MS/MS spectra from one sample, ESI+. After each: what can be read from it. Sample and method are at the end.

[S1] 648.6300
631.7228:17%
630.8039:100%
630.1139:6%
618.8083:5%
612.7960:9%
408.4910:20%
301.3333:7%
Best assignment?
Likely inorganic or metal-containing ion. It comes off at 63.4 min.

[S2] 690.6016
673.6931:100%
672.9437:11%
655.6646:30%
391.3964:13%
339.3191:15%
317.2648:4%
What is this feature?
Ion formula C43H80NO5+; adduct and structure open. A better scan would help confirm this. Some main peaks are unassigned, so the spectrum may be mixed. It comes off at 63.7 min.

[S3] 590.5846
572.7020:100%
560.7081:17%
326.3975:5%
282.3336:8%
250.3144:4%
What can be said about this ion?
Ion formula C39H76NO2+; adduct and structure open. A better scan would help confirm this. Some main peaks are unassigned, so the spectrum may be mixed. It comes off at 63.5 min.

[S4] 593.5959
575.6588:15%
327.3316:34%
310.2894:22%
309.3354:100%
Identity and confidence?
Ion formula C38H77N2O2+; adduct and structure open. A better scan would help confirm this. Some main peaks are unassigned, so the spectrum may be mixed. It comes off at 63.6 min.

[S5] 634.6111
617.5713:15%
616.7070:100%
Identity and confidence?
Likely inorganic or metal-containing ion. It comes off at 63.5 min.

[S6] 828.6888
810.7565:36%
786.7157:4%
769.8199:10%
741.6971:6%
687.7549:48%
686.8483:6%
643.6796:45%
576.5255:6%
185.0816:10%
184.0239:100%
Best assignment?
Ion formula probably C48H94NO9+. Another ion of the same compound would help confirm this. It comes off at 63.5 min.

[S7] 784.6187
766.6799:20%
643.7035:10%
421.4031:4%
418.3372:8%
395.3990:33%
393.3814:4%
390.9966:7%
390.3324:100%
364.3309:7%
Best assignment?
Ion formula probably C45H87NO7P+. It comes off at 63.3 min.

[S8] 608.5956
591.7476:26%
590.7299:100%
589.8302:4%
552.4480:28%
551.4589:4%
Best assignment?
Ion formula probably C39H78NO3+. It comes off at 63.6 min.

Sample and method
Species: Homo sapiens
Acquired on: LTQ Orbitrap Velos
Material: primary human airway epithelial cells
Extract: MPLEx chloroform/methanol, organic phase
Treatment: mock infection
Method: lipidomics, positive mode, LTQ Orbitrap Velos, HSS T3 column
Time: 48 h
Title: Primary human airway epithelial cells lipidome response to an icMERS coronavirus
